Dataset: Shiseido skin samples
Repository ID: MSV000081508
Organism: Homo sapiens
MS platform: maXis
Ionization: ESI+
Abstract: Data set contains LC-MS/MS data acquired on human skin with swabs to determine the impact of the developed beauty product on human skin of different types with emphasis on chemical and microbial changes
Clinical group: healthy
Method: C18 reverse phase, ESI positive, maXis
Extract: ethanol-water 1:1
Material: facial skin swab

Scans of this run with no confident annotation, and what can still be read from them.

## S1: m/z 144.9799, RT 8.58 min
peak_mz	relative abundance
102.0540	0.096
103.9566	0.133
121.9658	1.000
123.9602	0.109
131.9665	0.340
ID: Reads as inorganic or metal-containing ion. This scan alone may not settle the call. Estimated probability 0.59.

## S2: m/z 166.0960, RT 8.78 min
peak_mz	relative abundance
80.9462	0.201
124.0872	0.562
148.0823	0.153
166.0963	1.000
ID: C8H12N3O+; most likely C8H11N3O as [M+H]+. No structure assigned. Estimated probability 0.85.
Peak formulas, by exact mass: m/z 124.0872 C6H10N3+ (loss of C2H2O); m/z 166.0963 C8H12N3O+ precursor

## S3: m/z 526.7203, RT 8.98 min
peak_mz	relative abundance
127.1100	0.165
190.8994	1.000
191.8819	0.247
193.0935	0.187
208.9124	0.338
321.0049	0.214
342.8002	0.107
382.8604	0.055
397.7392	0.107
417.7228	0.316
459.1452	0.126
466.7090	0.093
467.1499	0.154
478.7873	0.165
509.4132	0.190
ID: Reads as inorganic or metal-containing ion. This scan alone may not settle the call. Estimated probability 0.62.

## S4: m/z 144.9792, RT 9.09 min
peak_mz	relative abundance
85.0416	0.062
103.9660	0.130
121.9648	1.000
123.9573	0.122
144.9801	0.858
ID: Reads as inorganic or metal-containing ion. This scan alone may not settle the call. Estimated probability 0.76.

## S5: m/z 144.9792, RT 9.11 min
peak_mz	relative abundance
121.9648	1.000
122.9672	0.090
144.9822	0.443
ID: Reads as inorganic or metal-containing ion. This scan alone may not settle the call. Estimated probability 0.77.

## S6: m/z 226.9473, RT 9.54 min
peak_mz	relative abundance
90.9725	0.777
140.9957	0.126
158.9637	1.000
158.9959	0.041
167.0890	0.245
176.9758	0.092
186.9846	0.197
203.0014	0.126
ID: Reads as inorganic or metal-containing ion. This scan alone may not settle the call. Estimated probability 0.77.

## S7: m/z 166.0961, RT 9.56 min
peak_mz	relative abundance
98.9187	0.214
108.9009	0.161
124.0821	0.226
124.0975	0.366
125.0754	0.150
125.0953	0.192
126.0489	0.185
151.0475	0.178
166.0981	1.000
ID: Best ion formula, uncertain: C8H12N3O+. This scan alone may not settle the call.

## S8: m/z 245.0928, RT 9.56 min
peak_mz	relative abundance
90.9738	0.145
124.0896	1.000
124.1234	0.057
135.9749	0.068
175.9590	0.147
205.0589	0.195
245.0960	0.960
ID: Tentative formulas, best first: C13H13N2O3+ 0.54; C11H18O4P+ 0.14. If right, neutral C13H12N2O3, [M+H]+.
